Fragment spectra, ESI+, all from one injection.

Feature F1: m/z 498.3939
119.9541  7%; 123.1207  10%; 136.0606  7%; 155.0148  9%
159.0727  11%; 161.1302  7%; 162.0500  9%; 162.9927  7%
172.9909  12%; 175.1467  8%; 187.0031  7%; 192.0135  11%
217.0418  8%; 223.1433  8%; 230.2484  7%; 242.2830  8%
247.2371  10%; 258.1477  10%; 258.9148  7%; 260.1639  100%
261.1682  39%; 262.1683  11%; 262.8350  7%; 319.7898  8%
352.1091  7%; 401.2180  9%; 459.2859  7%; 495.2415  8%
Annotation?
Ion formula probably C32H52NO3+. Retention time: 11.5 min.
Annotated peaks: 175.1467 C13H19+; 230.2484 C14H32NO+; 242.2830 C16H36N+; 258.1477 C16H20NO2+; 260.1639 C16H22NO2+

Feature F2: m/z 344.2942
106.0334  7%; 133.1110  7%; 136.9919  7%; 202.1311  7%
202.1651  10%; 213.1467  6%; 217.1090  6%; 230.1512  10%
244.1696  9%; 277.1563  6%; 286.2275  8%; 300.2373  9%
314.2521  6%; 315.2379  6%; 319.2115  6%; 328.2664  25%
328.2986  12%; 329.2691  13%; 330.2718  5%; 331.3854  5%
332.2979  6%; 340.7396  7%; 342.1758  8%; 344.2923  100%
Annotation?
Ion formula probably C23H38NO+. This scan alone may not settle the call. Retention time: 10.3 min.

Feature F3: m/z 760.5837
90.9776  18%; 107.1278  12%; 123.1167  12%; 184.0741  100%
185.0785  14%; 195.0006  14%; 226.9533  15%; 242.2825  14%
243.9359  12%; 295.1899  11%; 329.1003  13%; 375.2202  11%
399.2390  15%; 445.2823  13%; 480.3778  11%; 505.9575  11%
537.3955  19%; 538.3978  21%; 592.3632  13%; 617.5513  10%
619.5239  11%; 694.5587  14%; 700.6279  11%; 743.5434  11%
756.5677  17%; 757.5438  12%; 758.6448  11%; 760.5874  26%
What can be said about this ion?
Probably PC 34:1, C42H82NO8P, as [M+H]+. Retention time: 12.7 min.

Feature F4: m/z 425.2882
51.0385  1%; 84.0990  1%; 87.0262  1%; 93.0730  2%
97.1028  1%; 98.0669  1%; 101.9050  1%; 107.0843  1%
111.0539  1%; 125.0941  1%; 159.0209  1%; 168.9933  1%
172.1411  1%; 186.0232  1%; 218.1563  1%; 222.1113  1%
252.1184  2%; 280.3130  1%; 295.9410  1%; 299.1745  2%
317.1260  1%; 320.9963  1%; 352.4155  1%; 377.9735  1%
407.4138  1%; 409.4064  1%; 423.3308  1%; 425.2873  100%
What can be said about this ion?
Ion formula probably C22H42NaO6+. Another ion of the same compound would help confirm this. Retention time: 8.6 min.

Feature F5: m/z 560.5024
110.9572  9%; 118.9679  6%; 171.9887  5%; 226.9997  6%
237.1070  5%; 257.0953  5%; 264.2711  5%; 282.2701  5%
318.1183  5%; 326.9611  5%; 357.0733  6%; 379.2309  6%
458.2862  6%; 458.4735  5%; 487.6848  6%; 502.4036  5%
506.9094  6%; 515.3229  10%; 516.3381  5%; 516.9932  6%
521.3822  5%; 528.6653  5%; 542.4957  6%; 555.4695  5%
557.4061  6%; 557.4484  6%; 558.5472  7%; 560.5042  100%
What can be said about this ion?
The ion is C34H67NNaO3+. Another ion of the same compound would help confirm this. Retention time: 12.5 min.

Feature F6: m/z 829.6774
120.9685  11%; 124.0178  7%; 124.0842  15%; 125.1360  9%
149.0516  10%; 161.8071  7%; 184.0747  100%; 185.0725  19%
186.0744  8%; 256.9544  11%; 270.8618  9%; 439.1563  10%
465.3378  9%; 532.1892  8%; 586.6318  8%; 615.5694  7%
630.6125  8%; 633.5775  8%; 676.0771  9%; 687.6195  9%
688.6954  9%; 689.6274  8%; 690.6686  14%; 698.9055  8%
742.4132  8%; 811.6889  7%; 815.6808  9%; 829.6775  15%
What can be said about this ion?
Ion formula probably C47H94N2O7P+. Retention time: 13.3 min.
Annotated peaks: 120.9685 C2H2O4P+; 465.3378 C24H50O6P+; 586.6318 C41H80N+; 688.6954 C46H90NO2+; 829.6775 C47H94N2O7P+ precursor

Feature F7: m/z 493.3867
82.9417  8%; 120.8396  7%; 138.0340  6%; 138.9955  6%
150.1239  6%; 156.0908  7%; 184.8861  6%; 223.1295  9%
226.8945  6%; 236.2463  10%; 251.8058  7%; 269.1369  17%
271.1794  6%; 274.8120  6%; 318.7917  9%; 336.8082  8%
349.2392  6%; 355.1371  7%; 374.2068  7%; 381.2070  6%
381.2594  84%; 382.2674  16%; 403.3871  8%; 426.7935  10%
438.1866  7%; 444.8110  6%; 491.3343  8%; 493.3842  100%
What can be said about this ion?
Likely formula C28H54O5 ([M+Na]+, ion C28H54NaO5+). This scan alone may not settle the call. Retention time: 11.4 min.
Annotated peaks: 223.1295 C11H20NaO3+; 381.2594 C20H38NaO5+; 493.3842 C28H54NaO5+ precursor
Ranked candidates for C28H54O5 [M+Na]+: 2-ethylhexyl 6-[6-(2-ethylhexoxy)-6-oxohexoxy]hexanoate, CCCCC(CC)COC(=O)CCCCCOCCCCCC(=O)OCC(CC)CCCC (0.17); none of these (0.83)

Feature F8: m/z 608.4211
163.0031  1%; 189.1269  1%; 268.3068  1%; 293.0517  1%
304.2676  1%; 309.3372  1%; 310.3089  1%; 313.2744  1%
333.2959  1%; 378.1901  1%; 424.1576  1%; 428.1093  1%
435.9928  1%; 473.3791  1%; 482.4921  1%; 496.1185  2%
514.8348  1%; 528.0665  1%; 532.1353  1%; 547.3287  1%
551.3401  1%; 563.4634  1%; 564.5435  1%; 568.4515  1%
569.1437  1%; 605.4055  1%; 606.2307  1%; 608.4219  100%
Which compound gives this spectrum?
Ion formula probably C38H55N3NaO2+. Another ion of the same compound would help confirm this. Retention time: 11.7 min.

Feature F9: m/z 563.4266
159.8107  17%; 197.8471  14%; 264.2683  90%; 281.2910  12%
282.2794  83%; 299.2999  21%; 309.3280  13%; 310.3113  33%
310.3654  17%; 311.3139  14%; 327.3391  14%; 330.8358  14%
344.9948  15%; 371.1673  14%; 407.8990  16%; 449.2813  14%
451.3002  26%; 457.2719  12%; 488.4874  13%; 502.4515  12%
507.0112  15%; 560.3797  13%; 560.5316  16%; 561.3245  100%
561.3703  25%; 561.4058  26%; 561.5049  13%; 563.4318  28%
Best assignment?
Ion formula probably C29H59N2O8+. Retention time: 11.4 min.

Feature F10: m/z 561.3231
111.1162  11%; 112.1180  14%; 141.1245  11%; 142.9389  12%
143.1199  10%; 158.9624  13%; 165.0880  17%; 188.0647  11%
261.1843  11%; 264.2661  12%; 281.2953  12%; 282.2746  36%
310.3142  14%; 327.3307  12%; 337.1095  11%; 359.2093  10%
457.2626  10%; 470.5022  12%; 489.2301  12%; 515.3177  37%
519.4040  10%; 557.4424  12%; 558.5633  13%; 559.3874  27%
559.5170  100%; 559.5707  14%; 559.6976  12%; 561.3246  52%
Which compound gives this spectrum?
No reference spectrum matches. No confident formula. Losses from the precursor: CH2O2 to 515.3177. Small ions: 111.1162 C8H15+. Retention time: 11.2 min.

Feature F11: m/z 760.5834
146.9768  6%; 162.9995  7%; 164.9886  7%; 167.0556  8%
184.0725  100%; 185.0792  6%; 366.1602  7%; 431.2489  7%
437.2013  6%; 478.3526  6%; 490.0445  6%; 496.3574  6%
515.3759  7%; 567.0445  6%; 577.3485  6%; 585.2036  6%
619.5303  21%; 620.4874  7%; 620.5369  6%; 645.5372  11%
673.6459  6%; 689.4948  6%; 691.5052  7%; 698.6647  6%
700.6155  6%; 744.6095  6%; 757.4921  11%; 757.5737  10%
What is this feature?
Probably PC 34:1, C42H82NO8P, as [M+H]+. Retention time: 12.3 min.
Annotated peaks: 162.9995 CH8O7P+; 184.0725 C5H15NO4P+; 619.5303 C39H71O5+; 620.5369 C35H75NO5P+; 645.5372 C41H74O3P+

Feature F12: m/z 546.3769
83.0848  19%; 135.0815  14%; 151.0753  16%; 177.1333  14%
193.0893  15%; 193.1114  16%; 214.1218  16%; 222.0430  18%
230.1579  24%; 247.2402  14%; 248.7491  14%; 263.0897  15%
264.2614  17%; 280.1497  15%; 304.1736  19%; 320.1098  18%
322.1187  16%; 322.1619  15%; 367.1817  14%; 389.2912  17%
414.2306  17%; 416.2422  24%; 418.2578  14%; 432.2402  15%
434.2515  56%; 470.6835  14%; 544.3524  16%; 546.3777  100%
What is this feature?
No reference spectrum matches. No confident formula. Small ions: 135.0815 C9H11O+, 83.0848 C6H11+. Retention time: 9.1 min.

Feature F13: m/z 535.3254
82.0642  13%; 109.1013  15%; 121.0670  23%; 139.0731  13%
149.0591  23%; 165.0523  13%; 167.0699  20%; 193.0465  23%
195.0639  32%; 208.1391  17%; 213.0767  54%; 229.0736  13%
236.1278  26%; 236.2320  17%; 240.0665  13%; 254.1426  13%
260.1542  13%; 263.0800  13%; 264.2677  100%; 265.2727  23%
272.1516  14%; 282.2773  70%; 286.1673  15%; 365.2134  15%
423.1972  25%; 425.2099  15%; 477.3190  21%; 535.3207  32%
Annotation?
Ion formula probably C28H48NaO8+. The call may need more than this one scan. Some main peaks are unassigned, so the spectrum may be mixed. Retention time: 9.2 min.

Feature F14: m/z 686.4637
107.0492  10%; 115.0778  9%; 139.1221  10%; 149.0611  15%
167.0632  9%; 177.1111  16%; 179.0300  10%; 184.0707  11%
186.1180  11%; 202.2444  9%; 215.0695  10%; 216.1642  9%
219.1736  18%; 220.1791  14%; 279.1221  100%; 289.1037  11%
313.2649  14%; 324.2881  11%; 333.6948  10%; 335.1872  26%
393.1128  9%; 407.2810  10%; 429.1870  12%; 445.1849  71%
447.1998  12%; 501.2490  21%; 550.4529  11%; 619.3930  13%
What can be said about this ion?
Likely formula C40H60O8 ([M+NH4]+, ion C40H64NO8+). Likely class: Benzene and substituted derivatives. This scan alone may not settle the call. Retention time: 9.3 min.
Annotated peaks: 107.0492 C7H7O+; 149.0611 C9H9O2+; 215.0695 C13H11O3+; 219.1736 C15H23O+; 279.1221 C15H19O5+; 289.1037 C23H13+; 324.2881 C20H38NO2+; 335.1872 C19H27O5+; 407.2810 C24H39O5+; 445.1849 C24H29O8+; 447.1998 C24H31O8+; 501.2490 C28H37O8+

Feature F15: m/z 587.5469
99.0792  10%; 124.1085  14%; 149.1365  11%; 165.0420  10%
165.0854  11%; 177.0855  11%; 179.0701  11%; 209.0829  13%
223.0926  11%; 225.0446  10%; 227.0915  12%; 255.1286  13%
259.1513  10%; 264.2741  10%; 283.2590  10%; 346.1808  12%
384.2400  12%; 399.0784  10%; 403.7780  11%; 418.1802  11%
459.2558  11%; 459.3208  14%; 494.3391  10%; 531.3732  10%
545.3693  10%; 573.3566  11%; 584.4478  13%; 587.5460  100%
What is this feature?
Ion formula probably C36H72N2NaO2+. Another ion of the same compound would help confirm this. Retention time: 10.3 min.

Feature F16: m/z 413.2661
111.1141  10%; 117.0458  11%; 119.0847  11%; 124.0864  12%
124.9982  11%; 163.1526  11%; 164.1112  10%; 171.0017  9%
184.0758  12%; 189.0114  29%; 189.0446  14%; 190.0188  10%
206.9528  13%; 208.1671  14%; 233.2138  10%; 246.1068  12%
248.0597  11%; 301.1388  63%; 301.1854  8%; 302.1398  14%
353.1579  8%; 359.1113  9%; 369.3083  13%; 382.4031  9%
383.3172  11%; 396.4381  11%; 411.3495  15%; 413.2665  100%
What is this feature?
[M+Na]+ of C24H38O4; a weak lead is Dioctyl Phthalate, CCCCCCCCOC(=O)c1ccccc1C(=O)OCCCCCCCC or something close to it. Some main peaks are unassigned, so the spectrum may be mixed. Retention time: 9.7 min.

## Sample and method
Organism listed for the study: Homo sapiens
Instrument: maXis
Study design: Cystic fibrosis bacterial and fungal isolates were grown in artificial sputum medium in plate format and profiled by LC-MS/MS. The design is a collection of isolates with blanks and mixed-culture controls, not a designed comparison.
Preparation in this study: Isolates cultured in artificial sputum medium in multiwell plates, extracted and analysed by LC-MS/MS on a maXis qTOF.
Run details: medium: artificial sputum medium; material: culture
Study: CF Strains ASM Media
Keywords: Cystic Fibrosis, isolates, pathogen
